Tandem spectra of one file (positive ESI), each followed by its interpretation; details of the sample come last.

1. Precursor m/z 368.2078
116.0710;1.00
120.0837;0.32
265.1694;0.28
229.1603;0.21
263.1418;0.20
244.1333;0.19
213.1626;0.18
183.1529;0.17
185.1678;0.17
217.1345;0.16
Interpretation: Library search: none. Formula: undetermined. Fragments with one fitting formula: 116.0710 C5H10NO2+. Elutes at 3.5 min.

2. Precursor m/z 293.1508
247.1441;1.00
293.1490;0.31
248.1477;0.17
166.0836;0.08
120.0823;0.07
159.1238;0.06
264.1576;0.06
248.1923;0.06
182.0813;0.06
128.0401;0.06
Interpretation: C15H21N2O4+; most likely C15H20N2O4 as [M+H]+. No structure assigned. Elutes at 4.4 min.
Assigned peaks: 120.0823 C8H10N+; 182.0813 C9H12NO3+; 247.1441 C14H19N2O2+ (CH2O2 lost); 293.1490 C15H21N2O4+ precursor

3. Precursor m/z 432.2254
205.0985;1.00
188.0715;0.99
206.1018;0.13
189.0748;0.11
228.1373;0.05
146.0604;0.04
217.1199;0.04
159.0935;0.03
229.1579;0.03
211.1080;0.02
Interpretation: [M+H]+ of C21H29N5O5; a weak lead is CC(C)CC(NC(=O)C(N)CC(N)=O)C(=O)NC(Cc1c[nH]c2ccccc12)C(=O)O or something close to it. Class: Polypeptides. Elutes at 1.0 min.
Ranked candidates for C21H29N5O5 [M+H]+: CC(C)CC(NC(=O)C(N)CC(N)=O)C(=O)NC(Cc1c[nH]c2ccccc12)C(=O)O (23%); CCC(C)C(NC(=O)C(N)CC(N)=O)C(=O)NC(Cc1c[nH]c2ccccc12)C(=O)O (7%); other (70%)
Assigned peaks: 146.0604 C9H8NO+; 188.0715 C11H10NO2+; 228.1373 C15H18NO+

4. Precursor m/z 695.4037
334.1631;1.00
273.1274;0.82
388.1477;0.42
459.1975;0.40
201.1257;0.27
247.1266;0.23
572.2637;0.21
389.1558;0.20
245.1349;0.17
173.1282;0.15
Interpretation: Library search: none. Formula: undetermined. Elutes at 5.3 min.

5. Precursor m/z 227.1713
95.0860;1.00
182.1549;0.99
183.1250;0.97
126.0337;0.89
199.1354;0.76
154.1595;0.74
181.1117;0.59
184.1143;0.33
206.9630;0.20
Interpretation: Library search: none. Formula: undetermined. Fragments with one fitting formula: 154.1595 C10H20N+. Elutes at 4.3 min.

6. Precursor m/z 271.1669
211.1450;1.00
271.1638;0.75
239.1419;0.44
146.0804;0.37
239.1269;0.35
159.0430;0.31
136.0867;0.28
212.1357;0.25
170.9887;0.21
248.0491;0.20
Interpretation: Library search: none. Formula: undetermined. Losses from the precursor: CH4O to 239.1419, C2H4O2 to 211.1450. Fragments with one fitting formula: 146.0804 C6H12NO3+. Elutes at 4.7 min.

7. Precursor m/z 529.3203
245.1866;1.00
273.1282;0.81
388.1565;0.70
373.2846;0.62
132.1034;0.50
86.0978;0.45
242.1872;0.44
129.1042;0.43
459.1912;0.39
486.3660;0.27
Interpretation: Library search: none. Formula: undetermined. Fragments with one fitting formula: 132.1034 C6H14NO2+, 86.0978 C5H12N+. Possible markers: 86.0978 (leucine or isoleucine immonium). Elutes at 5.0 min.

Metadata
Organism or sample type: Staphylococcus hominis
MS platform: maXis
Preparation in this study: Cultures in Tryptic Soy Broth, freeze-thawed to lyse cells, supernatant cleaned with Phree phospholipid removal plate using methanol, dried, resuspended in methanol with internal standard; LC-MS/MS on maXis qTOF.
Sample: medium: Tryptic Soy Broth; setting: healthy human skin isolate; material: bacterial culture supernatant extract; extract: methanol
Title: Staphylococcus healthy skin isolates
Repository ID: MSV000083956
